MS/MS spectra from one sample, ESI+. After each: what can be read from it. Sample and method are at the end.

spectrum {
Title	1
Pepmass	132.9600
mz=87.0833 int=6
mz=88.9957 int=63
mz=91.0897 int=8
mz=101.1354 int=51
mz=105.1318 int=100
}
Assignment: Reads as inorganic or metal-containing ion. This scan alone may not settle the call. RT 11.1 min.

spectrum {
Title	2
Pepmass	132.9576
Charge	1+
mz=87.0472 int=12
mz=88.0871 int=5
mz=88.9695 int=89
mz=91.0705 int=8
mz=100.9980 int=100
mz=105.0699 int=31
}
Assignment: Reads as inorganic or metal-containing ion. This scan alone may not settle the call. RT 11.5 min.

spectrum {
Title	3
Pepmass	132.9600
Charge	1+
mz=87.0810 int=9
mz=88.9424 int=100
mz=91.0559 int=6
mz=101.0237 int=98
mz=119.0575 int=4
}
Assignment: Reads as inorganic or metal-containing ion. This scan alone may not settle the call. RT 11.6 min.

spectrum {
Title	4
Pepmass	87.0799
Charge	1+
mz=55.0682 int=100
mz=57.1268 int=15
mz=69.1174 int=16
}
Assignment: Tentative composition C5H11O+. This scan alone may not settle the call. Much of the strong signal is not assigned to this ion. RT 11.9 min.

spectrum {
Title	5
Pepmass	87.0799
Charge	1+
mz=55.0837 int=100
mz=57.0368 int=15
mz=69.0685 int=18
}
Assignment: Precursor loses H2O to 69.0685. Tentative composition C5H11O+. Much of the strong signal is not assigned to this ion. RT 11.9 min.

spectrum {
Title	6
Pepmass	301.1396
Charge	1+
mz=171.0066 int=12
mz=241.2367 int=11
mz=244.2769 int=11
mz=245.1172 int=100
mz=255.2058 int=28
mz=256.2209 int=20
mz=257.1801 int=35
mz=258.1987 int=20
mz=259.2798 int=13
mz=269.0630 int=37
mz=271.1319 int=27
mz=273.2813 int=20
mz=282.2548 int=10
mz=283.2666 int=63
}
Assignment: Tentative composition C16H22NaO4+. Another ion of the same compound would help confirm this. Much of the strong signal is not assigned to this ion. RT 12.0 min.

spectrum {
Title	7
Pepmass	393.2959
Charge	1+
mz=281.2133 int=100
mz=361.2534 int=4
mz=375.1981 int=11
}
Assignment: Tentative composition C22H42NaO4+. Another ion of the same compound would help confirm this. RT 11.8 min.

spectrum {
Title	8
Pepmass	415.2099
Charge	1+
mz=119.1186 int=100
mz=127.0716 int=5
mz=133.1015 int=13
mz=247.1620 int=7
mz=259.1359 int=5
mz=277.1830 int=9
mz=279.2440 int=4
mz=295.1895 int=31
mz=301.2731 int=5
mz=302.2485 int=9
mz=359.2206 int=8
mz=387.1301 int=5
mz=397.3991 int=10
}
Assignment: Tentative composition C24H31O6+. This scan alone may not settle the call. Much of the strong signal is not assigned to this ion. RT 11.5 min.

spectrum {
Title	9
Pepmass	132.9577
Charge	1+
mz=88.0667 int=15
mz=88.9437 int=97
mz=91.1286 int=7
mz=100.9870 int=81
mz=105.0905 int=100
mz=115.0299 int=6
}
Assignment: Reads as inorganic or metal-containing ion. This scan alone may not settle the call. RT 10.4 min.

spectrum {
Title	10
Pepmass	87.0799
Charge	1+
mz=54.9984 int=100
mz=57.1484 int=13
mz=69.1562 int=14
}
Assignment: Ion formula C5H11O+; adduct and structure open. This scan alone may not settle the call. Much of the strong signal is not assigned to this ion. RT 11.9 min.

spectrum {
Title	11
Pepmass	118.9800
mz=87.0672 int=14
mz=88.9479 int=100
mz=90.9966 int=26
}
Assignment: Reads as inorganic or metal-containing ion. This scan alone may not settle the call. RT 11.1 min.

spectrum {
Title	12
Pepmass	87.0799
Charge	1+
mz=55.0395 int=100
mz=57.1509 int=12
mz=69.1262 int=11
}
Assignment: Ion formula C5H11O+; adduct and structure open. This scan alone may not settle the call. Much of the strong signal is not assigned to this ion. RT 12.0 min.

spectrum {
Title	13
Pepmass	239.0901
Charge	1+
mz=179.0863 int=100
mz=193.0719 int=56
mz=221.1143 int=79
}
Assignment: Tentative composition C12H15O5+. This scan alone may not settle the call. Much of the strong signal is not assigned to this ion. RT 10.4 min.

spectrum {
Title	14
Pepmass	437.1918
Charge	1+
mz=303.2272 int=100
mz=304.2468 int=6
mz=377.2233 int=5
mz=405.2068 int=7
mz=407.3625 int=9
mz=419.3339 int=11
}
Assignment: Tentative composition C24H30NaO6+. Another ion of the same compound would help confirm this. Much of the strong signal is not assigned to this ion. RT 11.5 min.

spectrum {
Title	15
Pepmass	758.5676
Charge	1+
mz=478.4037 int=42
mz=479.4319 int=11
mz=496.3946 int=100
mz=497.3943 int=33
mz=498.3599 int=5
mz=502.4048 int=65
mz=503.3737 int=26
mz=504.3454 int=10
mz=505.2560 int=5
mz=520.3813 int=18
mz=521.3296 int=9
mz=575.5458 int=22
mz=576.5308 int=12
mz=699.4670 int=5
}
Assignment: Tentative composition C42H81NO8P+. This scan alone may not settle the call. RT 11.8 min.

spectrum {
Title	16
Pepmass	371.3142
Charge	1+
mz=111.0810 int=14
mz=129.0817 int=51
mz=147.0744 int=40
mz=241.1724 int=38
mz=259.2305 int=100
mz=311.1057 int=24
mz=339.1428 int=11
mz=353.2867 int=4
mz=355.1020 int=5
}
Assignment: Tentative composition C22H43O4+. This scan alone may not settle the call. Much of the strong signal is not assigned to this ion. RT 11.7 min.

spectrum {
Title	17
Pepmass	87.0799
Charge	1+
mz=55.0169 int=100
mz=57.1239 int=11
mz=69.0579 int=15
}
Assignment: Ion formula C5H11O+; adduct and structure open. This scan alone may not settle the call. Much of the strong signal is not assigned to this ion. RT 11.9 min.

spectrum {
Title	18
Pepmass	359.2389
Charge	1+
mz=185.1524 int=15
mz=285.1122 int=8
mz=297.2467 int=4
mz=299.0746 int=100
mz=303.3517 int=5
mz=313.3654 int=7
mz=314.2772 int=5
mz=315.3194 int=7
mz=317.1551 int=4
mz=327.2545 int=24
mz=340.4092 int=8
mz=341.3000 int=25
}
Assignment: Reads as siloxane background ion. This scan alone may not settle the call. RT 11.8 min.

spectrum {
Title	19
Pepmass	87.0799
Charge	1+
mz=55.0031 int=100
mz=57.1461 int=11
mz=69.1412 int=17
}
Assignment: Ion formula C5H11O+; adduct and structure open. This scan alone may not settle the call. Much of the strong signal is not assigned to this ion. RT 12.0 min.

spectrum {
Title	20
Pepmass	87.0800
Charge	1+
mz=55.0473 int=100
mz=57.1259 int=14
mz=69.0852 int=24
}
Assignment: Tentative composition C5H11O+. This scan alone may not settle the call. Much of the strong signal is not assigned to this ion. RT 11.8 min.

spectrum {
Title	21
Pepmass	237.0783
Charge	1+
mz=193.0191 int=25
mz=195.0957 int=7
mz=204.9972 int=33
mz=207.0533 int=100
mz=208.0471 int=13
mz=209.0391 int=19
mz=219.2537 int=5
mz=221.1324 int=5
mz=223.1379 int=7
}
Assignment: Reads as siloxane background ion. This scan alone may not settle the call. RT 11.5 min.

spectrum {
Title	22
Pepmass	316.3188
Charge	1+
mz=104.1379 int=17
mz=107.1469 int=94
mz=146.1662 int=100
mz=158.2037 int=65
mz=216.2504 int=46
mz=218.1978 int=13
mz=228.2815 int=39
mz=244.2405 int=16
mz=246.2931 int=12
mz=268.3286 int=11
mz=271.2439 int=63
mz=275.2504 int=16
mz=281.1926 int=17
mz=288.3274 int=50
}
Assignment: Tentative composition C19H42NO2+. This scan alone may not settle the call. Much of the strong signal is not assigned to this ion. RT 11.2 min.

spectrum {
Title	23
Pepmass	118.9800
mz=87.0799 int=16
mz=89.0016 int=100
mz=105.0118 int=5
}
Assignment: Reads as inorganic or metal-containing ion. This scan alone may not settle the call. RT 11.5 min.

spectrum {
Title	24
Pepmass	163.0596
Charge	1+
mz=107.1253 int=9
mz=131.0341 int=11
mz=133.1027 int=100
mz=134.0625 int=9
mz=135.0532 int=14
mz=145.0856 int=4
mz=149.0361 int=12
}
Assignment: Precursor loses CH4O to 131.0341. Tentative composition C6H11O5+. This scan alone may not settle the call. Much of the strong signal is not assigned to this ion. RT 10.5 min.

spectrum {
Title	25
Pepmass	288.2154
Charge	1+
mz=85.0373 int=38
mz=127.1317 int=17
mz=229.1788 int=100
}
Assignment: Tentative composition C15H30NO4+. This scan alone may not settle the call. RT 10.4 min.

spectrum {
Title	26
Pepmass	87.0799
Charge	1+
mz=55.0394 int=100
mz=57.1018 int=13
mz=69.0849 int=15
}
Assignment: Tentative composition C5H11O+. This scan alone may not settle the call. Much of the strong signal is not assigned to this ion. RT 12.0 min.

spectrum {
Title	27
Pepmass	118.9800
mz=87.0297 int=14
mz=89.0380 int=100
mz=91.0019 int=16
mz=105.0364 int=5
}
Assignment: Reads as inorganic or metal-containing ion. This scan alone may not settle the call. RT 12.0 min.

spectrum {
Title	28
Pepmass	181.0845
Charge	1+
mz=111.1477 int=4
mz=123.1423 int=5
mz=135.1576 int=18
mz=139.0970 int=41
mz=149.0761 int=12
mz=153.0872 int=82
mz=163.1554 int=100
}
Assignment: Tentative composition C10H13O3+. This scan alone may not settle the call. Much of the strong signal is not assigned to this ion. RT 11.1 min.

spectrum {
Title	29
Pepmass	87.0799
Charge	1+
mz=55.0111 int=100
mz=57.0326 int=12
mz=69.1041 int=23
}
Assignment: Tentative composition C5H11O+. This scan alone may not settle the call. Much of the strong signal is not assigned to this ion. RT 11.8 min.

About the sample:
MS platform: LTQ Orbitrap Velos (Thermo Scientific)
This injection: run type: pooled QC
Title: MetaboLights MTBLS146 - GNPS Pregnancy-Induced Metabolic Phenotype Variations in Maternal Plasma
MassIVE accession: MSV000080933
